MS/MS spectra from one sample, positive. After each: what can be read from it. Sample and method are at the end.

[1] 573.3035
[peak 313.2727 100.0 [C19H37O3+], peak 314.2717 33.9, peak 155.0106 26.3 [C3H8O5P+], peak 133.1031 9.9, peak 95.0855 8.7 [C7H11+], peak 98.9853 8.2, peak 109.0305 6.3, peak 178.1229 5.9, peak 81.0687 5.4 [C6H9+], peak 142.9406 4.9]
Assignment: Probably LPI 16:0, C25H49O12P, as [M+H]+. (p = 0.71). It comes off at 378 s.

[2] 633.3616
[peak 457.3294 100.0, peak 458.3275 22.4, peak 633.3656 11.0 [C33H54NaO10+ precursor], peak 459.3496 6.7, peak 165.0915 6.2 [C10H13O2+], peak 459.3198 5.5, peak 157.1006 5.0 [C12H13+], peak 149.1338 4.7, peak 441.3441 4.4, peak 177.0581 4.2]
Assignment: C33H54NaO10+; most likely C33H54O10 as [M+Na]+. No structure assigned. A better scan would help confirm this. (p = 0.76). It comes off at 379 s.

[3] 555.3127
[peak 361.2751 100.0 [C23H37O3+], peak 123.0434 56.2 [C7H7O2+], peak 147.0433 49.2 [C9H7O2+], peak 362.2780 32.9, peak 333.2750 23.7 [C20H38NaO2+], peak 233.0808 23.2 [C13H13O4+], peak 385.2739 20.2 [C25H37O3+], peak 124.0499 16.9, peak 189.0505 14.8, peak 149.0597 14.7 [C9H9O2+]]
Assignment: Best ion formula, uncertain: C27H48NaO10+. (p = 0.53). It comes off at 381 s.

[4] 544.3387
[peak 184.0721 100.0 [C5H15NO4P+], peak 146.9801 29.3, peak 483.2424 21.0, peak 337.2727 13.9 [C21H37O3+], peak 185.0758 10.7, peak 124.9942 10.3, peak 104.1071 9.9 [C5H14NO+], peak 484.2474 8.4, peak 133.1013 7.6 [C10H13+], peak 147.1135 7.3]
Assignment: C28H51NO7P+; most likely C28H50NO7P as [M+H]+. No structure assigned. Likely class: Glycerophospholipids. (p = 0.77). It comes off at 385 s.

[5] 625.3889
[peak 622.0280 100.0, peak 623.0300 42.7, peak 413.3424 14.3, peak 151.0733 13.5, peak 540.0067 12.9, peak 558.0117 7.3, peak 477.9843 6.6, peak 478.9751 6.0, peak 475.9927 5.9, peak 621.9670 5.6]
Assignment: Best ion formula, uncertain: C34H57O10+. A better scan would help confirm this. Much of the strong signal is not assigned to this ion. It comes off at 385 s.

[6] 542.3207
[peak 483.2474 100.0 [C23H41NaO7P+], peak 104.1074 51.9 [C5H14NO+], peak 146.9813 43.9 [C2H5NaO4P+], peak 484.2485 30.9, peak 184.0718 30.8, peak 337.2714 23.2, peak 338.2787 7.4, peak 542.3197 7.0 [C26H50NNaO7P+ precursor], peak 124.9988 4.8]
Assignment: C26H50NNaO7P+; most likely C26H50NO7P as [M+Na]+. No structure assigned. Likely class: Glycerophospholipids. (p = 0.97). It comes off at 386 s.

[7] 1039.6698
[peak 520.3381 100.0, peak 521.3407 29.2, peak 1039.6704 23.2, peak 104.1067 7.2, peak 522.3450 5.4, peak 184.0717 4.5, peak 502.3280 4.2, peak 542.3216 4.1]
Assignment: Best ion formula, uncertain: C52H101N2O14P2+. A better scan would help confirm this. Much of the strong signal is not assigned to this ion. It comes off at 388 s.

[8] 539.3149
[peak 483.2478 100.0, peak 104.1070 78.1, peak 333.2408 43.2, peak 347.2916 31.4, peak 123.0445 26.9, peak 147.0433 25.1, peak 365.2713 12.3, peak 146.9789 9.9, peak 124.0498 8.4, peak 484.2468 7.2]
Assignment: Fragments with one fitting formula: 123.0445 C7H7O2+, 104.1070 C5H14NO+. Commonly read as 104.1070 (choline), though other structures fit. No formula scored well. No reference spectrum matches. It comes off at 390 s.

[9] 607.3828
[peak 151.0750 100.0 [C9H11O2+], peak 175.0733 56.6, peak 217.0849 39.3 [C13H13O3+], peak 247.0965 22.8 [C14H15O4+], peak 291.0879 14.3, peak 496.3570 11.0, peak 177.0900 11.0 [C11H13O2+], peak 152.0782 7.1, peak 176.0753 6.4, peak 189.0959 6.2]
Assignment: Best ion formula, uncertain: C34H55O9+. A better scan would help confirm this. (p = 0.78). It comes off at 390 s.

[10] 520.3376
[peak 184.0725 100.0 [C5H15NO4P+], peak 104.1062 11.1 [C5H14NO+], peak 313.2769 10.3, peak 146.9799 7.8, peak 520.3425 6.4 [C26H51NO7P+ precursor], peak 185.0771 6.3, peak 459.2454 6.1, peak 124.9984 5.6]
Assignment: A weak lead: LPC 18:2, C26H50NO7P, [M+H]+. (p = 0.53). It comes off at 395 s.

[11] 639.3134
[peak 463.2832 100.0, peak 165.0905 73.8 [C10H13O2+], peak 464.2817 48.4, peak 199.0197 8.4, peak 639.3087 8.1 [C34H48NaO10+ precursor], peak 167.0723 7.9, peak 465.3006 7.1 [C30H41O4+], peak 217.0326 6.3, peak 166.0907 5.9, peak 151.0768 5.7]
Assignment: Best ion formula, uncertain: C34H48NaO10+. (p = 0.60). It comes off at 397 s.

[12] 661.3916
[peak 485.3575 100.0 [C29H50NaO4+], peak 486.3596 36.1, peak 236.0979 10.0, peak 199.0250 9.6, peak 166.0931 8.6, peak 137.0626 7.0, peak 104.0852 6.9, peak 202.1010 6.6, peak 277.2201 6.2, peak 516.4007 6.0]
Assignment: Best ion formula, uncertain: C35H58NaO10+. A better scan would help confirm this. (p = 0.78). It comes off at 401 s.

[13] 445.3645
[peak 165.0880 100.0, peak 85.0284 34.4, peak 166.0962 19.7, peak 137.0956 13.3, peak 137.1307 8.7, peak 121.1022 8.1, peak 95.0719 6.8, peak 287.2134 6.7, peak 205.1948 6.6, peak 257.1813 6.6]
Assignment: Best ion formula, uncertain: C29H49O3+. A better scan would help confirm this. Much of the strong signal is not assigned to this ion. It comes off at 402 s.

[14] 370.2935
[peak 85.0285 100.0 [C4H5O2+], peak 144.0990 24.9, peak 135.1161 10.7 [C10H15+], peak 370.2921 8.6 [C21H40NO4+ precursor], peak 93.0691 7.5 [C7H9+], peak 109.1012 7.4 [C8H13+], peak 123.1208 6.8, peak 149.1304 5.8, peak 157.0493 5.6 [C7H9O4+], peak 191.1827 5.2]
Assignment: Composition C21H40NO4+; not identified further. A better scan would help confirm this. (p = 0.96). It comes off at 403 s.

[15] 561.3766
[peak 141.0171 100.0 [C6H5O4+], peak 385.3442 52.5 [C27H45O+], peak 161.1320 48.1 [C12H17+], peak 189.1638 39.8 [C14H21+], peak 215.1770 36.7, peak 147.1184 35.5, peak 257.2253 30.0 [C19H29+], peak 159.0284 28.2 [C6H7O5+], peak 113.0220 24.0, peak 175.1460 23.2]
Assignment: Best ion formula, uncertain: C33H53O7+. (p = 0.53). It comes off at 403 s.

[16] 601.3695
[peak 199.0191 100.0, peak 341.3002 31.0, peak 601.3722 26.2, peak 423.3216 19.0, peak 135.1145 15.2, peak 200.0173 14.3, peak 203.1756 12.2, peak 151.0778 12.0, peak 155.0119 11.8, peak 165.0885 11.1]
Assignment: Best ion formula, uncertain: C33H54NaO8+. It comes off at 405 s.

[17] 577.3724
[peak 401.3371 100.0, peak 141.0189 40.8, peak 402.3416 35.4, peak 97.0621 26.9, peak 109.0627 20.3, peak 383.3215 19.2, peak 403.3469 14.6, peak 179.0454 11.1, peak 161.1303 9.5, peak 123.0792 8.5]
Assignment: Composition C33H53O8+; not identified further. A better scan would help confirm this. Much of the strong signal is not assigned to this ion. It comes off at 406 s.

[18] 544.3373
[peak 485.2634 100.0 [C23H43NaO7P+], peak 104.1068 49.8 [C5H14NO+], peak 146.9804 36.2, peak 486.2692 24.5, peak 339.2900 15.9 [C21H39O3+], peak 544.3331 8.9 [C26H52NNaO7P+ precursor], peak 219.2111 7.6 [C16H27+], peak 237.2234 6.5, peak 255.2309 5.3 [C16H31O2+]]
Assignment: C26H52NNaO7P+; most likely C26H52NO7P as [M+Na]+. No structure assigned. Likely class: Glycerophospholipids. (p = 0.94). It comes off at 410 s.

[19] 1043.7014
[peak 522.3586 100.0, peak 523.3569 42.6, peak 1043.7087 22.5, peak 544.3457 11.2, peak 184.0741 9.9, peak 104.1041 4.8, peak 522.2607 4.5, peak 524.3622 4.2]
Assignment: Composition C52H105N2O14P2+; not identified further. Much of the strong signal is not assigned to this ion. It comes off at 411 s.

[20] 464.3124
[peak 292.2979 100.0 [C20H38N+], peak 310.3058 31.1, peak 293.3004 29.4, peak 155.0057 11.2, peak 98.9817 8.2, peak 446.3104 8.1, peak 294.3099 7.8, peak 390.2795 7.2, peak 194.9834 7.0, peak 311.3066 6.4]
Assignment: A weak lead: LPE O-18:2, C23H46NO6P, [M+H]+. A better scan would help confirm this. (p = 0.60). It comes off at 413 s.

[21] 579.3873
[peak 367.3365 100.0 [C27H43+], peak 141.0192 71.5, peak 241.1936 48.3 [C18H25+], peak 368.3410 39.3, peak 187.1456 38.0, peak 385.3471 35.9 [C27H45O+], peak 386.3471 35.6, peak 255.2070 32.9, peak 259.2034 27.8, peak 135.1156 20.1 [C10H15+]]
Assignment: Composition C33H55O8+; not identified further. Likely class: Steroids and steroid derivatives. A better scan would help confirm this. (p = 0.97). It comes off at 414 s.

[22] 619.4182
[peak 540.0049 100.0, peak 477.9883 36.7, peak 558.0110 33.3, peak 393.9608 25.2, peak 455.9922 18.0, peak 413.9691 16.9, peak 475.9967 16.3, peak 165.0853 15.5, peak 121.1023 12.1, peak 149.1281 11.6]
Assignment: Best ion formula, uncertain: C36H59O8+. Much of the strong signal is not assigned to this ion. It comes off at 418 s.

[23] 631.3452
[peak 455.3130 100.0 [C27H44NaO4+], peak 456.3199 27.2, peak 199.0181 11.1, peak 147.1138 9.3, peak 631.3492 8.7 [C33H52NaO10+ precursor], peak 165.0868 8.5, peak 306.2839 7.2, peak 205.1206 7.1 [C11H18NaO2+], peak 191.0861 6.9 [C15H11+], peak 171.1161 6.6 [C13H15+]]
Assignment: C33H52NaO10+; most likely C33H52O10 as [M+Na]+. No structure assigned. Likely class: Steroids and steroid derivatives. (p = 0.79). It comes off at 422 s.

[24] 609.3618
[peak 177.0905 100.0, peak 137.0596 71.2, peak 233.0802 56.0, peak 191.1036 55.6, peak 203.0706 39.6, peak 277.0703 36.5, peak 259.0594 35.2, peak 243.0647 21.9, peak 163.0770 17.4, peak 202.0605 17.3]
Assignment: No formula scored well. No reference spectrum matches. It comes off at 422 s.

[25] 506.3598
[peak 184.0727 100.0 [C5H15NO4P+], peak 104.1087 55.3, peak 125.0010 35.3, peak 240.0999 28.8 [C8H19NO5P+], peak 181.0248 17.6 [C5H10O5P+], peak 86.0974 15.2, peak 506.3587 14.9 [C26H53NO6P+ precursor], peak 503.3577 7.1, peak 109.1063 6.1, peak 182.0276 5.5]
Assignment: C26H53NO6P+; most likely C26H52NO6P as [M+H]+. No structure assigned. Likely class: Glycerophospholipids. A better scan would help confirm this. (p = 0.92). It comes off at 423 s.

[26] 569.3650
[peak 123.0445 100.0 [C7H7O2+], peak 147.0433 51.5 [C9H7O2+], peak 165.0919 24.5, peak 375.3292 18.1, peak 391.3217 14.8 [C25H43O3+], peak 189.0491 11.8, peak 219.0643 10.7 [C12H11O4+], peak 376.3244 10.5, peak 393.3225 10.1 [C21H45O6+], peak 166.0909 9.2]
Assignment: C31H53O9+; most likely C31H52O9 as [M+H]+. No structure assigned. A better scan would help confirm this. (p = 0.88). It comes off at 426 s.

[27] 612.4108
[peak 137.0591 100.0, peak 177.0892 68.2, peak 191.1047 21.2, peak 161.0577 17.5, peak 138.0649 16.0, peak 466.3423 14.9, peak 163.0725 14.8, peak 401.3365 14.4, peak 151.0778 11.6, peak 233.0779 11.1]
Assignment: Best ion formula, uncertain: C33H58NO9+. A better scan would help confirm this. It comes off at 428 s.

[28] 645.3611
[peak 469.3281 100.0 [C28H46NaO4+], peak 470.3328 26.2, peak 199.0224 16.8 [C8H7O6+], peak 645.3657 11.6 [C34H54NaO10+ precursor], peak 469.2622 7.4, peak 152.0789 5.4, peak 151.0745 5.2 [C9H11O2+], peak 123.0858 4.1, peak 349.2160 4.1 [C24H29O2+], peak 254.9470 4.0]
Assignment: C34H54NaO10+; most likely C34H54O10 as [M+Na]+. No structure assigned. (p = 0.86). It comes off at 433 s.

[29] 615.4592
[peak 319.2253 100.0, peak 320.2267 38.1, peak 441.3290 17.7, peak 137.0566 9.3 [C6H10NaO2+], peak 321.2295 6.3, peak 319.1721 6.1, peak 177.0888 5.6 [C9H14NaO2+], peak 119.0828 5.5, peak 121.0994 4.4, peak 174.0816 4.4]
Assignment: Best ion formula, uncertain: C36H64NaO6+. A better scan would help confirm this. (p = 0.84). It comes off at 435 s.

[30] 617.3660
[peak 319.2228 100.0 [C18H32NaO3+], peak 441.3334 38.2 [C27H46NaO3+], peak 199.0188 16.8, peak 320.2341 13.4 [C20H32O3+•], peak 107.0855 11.1 [C8H11+], peak 617.3679 10.7 [C33H54NaO9+ precursor], peak 137.0635 7.5, peak 442.3235 6.8, peak 320.2086 6.1, peak 249.1562 6.1]
Assignment: Best ion formula, uncertain: C33H54NaO9+. A better scan would help confirm this. (p = 0.73). It comes off at 436 s.

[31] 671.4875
[peak 319.2228 100.0 [C18H32NaO3+], peak 375.2486 37.3 [C21H36NaO4+], peak 320.2261 19.9, peak 319.1711 8.0 [C13H28NaO7+], peak 376.2565 7.4, peak 252.1886 7.0, peak 375.1933 5.1]
Assignment: Best ion formula, uncertain: C39H68NaO7+. It comes off at 438 s.

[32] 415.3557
[peak 151.0750 100.0 [C9H11O2+], peak 191.1063 24.2 [C12H15O2+], peak 152.0780 13.5, peak 177.0911 10.1 [C11H13O2+], peak 123.0815 6.4, peak 205.1198 5.8, peak 95.0852 4.5 [C7H11+]]
Assignment: Best ion formula, uncertain: C28H47O2+. Likely class: Prenol lipids. (p = 0.87). It comes off at 439 s.
Chance of each structure for C28H46O2 [M+H]+: CC(C)=CCCC(C)CCCC(C)CCCC1(C)CCc2cc(O)c(C)c(C)c2O1 (0.23); CC(C)=CCCC(C)CCCC(C)CCCC1(C)CCc2c(C)c(O)cc(C)c2O1 (0.13); not listed (0.64)

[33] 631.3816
[peak 455.3477 100.0 [C28H48NaO3+], peak 456.3499 24.8, peak 199.0195 19.2, peak 631.3793 15.8 [C34H56NaO9+ precursor], peak 457.3548 8.2, peak 181.0084 4.5, peak 151.0746 4.2 [C9H11O2+]]
Assignment: C34H56NaO9+; most likely C34H56O9 as [M+Na]+. No structure assigned. (p = 0.83). It comes off at 440 s.

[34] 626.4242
[peak 151.0751 100.0 [C9H11O2+], peak 191.1027 20.4, peak 152.0759 13.7, peak 291.0835 9.7, peak 623.0380 9.1, peak 175.0733 8.1, peak 247.0955 5.7 [C14H15O4+], peak 205.1184 5.3, peak 480.3601 4.8, peak 141.0190 4.6 [C6H5O4+]]
Assignment: Best ion formula, uncertain: C34H60NO9+. A better scan would help confirm this. (p = 0.79). It comes off at 440 s.

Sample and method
Organism: Mus musculus
MS platform: maXis
Preparation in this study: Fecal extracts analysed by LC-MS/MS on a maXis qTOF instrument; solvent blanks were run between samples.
Time: week 2, t=0
Material: feces
Method: maXis qTOF, LC-MS/MS
Treatment: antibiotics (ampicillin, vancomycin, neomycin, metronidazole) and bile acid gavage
Dataset: Antibiotic Mice Gavage Fecal Longitudinal Study
Repository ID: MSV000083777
